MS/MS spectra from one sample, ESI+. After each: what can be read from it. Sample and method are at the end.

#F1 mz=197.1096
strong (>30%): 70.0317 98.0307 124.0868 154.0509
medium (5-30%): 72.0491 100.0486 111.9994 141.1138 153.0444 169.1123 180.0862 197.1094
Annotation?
No confident formula. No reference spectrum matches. tR 5.8 min.

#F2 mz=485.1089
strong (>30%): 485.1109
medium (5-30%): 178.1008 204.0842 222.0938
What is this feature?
Reads as siloxane background ion. This scan alone may not settle the call. tR 5.8 min.

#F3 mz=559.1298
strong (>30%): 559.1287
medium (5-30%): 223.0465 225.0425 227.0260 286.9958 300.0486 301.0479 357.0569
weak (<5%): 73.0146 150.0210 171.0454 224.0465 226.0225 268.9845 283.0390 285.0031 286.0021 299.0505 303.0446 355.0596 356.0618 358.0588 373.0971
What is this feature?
Ion formula probably C26H25ClN6NaO3S+. This scan alone may not settle the call. tR 6.2 min.
Assigned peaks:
223.0465: C6H9ClN6Na+
226.0225: C9H5N3NaO3+
285.0031: C12H7ClN2NaO3+
356.0618: C18H15ClN3OS+
559.1287: C26H25ClN6NaO3S+ (precursor)
Chance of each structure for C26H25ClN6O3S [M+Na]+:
N#CCCN(C1CCCC1)S(=O)(=O)c1ccc(Nc2ncc3c(n2)-c2ccc(Cl)cc2NC(=O)C3)cc1 (8%)
[C-]#[N+]CCN(C1CCCC1)S(=O)(=O)c1ccc(Nc2ncc3c(n2)-c2ccc(Cl)cc2NC(=O)C3)cc1 (3%)
something else (89%)

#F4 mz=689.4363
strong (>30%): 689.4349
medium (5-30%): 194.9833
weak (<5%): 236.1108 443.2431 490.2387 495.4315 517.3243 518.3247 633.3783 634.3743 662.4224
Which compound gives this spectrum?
Ion formula probably C34H67NaO10P+. This scan alone may not settle the call. tR 6.3 min.

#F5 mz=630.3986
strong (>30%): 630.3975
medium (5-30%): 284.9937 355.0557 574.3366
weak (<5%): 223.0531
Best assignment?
Ion formula probably C34H57NNaO8+. tR 6.5 min.

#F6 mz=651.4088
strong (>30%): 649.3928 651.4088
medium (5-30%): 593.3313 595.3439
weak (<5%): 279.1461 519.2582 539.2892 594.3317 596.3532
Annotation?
Ion formula probably C34H60NaO10+. This scan alone may not settle the call. tR 6.6 min.

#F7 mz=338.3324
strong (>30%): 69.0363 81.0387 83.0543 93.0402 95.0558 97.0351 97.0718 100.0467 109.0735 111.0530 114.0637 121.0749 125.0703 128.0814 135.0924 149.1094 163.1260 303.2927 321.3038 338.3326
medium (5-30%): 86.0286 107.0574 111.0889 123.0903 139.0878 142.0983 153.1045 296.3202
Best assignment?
Neutral losses: C2H2O to 296.3202. Low-mass fragments fit 128.0814 C5H10N3O+. No confident formula. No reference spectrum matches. tR 6.8 min.

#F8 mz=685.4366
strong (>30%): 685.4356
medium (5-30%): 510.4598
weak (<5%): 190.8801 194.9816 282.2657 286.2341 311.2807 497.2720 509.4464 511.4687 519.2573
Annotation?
Ion formula probably C37H67O7P2+. This scan alone may not settle the call. tR 7.3 min.

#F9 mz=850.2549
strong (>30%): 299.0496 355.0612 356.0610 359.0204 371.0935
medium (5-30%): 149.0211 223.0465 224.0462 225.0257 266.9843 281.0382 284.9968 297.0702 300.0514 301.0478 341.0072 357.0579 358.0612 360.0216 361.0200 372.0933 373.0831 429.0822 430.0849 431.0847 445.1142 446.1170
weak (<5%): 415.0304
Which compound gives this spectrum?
Ion formula probably C42H44NO18+. This ion alone may not settle the call. tR 7.6 min.
Assigned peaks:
284.9968: C6H7NO12+•
356.0610: C14H14NO10+
361.0200: C16H9O10+
415.0304: C19H11O11+
429.0822: C21H17O10+
445.1142: C22H21O10+

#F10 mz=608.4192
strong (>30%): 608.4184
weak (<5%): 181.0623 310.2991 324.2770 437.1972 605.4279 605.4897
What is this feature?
Ion formula probably C31H64NO6P2+. This scan alone may not settle the call. tR 7.9 min.

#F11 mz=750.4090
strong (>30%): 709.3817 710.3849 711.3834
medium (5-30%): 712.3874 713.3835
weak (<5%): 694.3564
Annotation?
No confident formula. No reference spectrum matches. tR 7.9 min.

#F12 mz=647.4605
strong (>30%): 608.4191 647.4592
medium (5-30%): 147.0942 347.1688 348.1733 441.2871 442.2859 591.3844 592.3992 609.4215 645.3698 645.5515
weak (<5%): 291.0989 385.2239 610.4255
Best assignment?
Ion formula probably C42H64O3P+. The call may need more than this one scan. tR 7.9 min.

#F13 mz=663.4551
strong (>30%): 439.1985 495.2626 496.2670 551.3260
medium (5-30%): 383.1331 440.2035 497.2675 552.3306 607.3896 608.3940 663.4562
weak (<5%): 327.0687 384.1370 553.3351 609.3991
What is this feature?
The ion is C42H64O4P+. This scan alone may not settle the call. tR 8.3 min.

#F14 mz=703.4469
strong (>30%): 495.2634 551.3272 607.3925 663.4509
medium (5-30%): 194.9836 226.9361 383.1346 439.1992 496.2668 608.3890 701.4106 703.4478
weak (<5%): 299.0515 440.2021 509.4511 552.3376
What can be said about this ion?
Ion formula probably C42H65NaO5P+. tR 8.5 min.
Assigned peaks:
495.2634: C28H41NaO4P+
607.3925: C38H56O4P+ loss of C4H9NaO
703.4478: C42H65NaO5P+ (precursor)

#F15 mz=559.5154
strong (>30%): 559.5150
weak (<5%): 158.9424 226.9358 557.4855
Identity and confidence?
Reads as inorganic or metal-containing ion. This scan alone may not settle the call. tR 8.6 min.

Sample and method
Organism: Staphylococcus sp.
Mass spectrometer: impact HD
Medium: TSB
Setting: human skin isolate
Extract: SPE HLB, 100% MeOH elution
Material: culture extract of skin isolate
Study: Human Skin Microbiome Isolates
Repository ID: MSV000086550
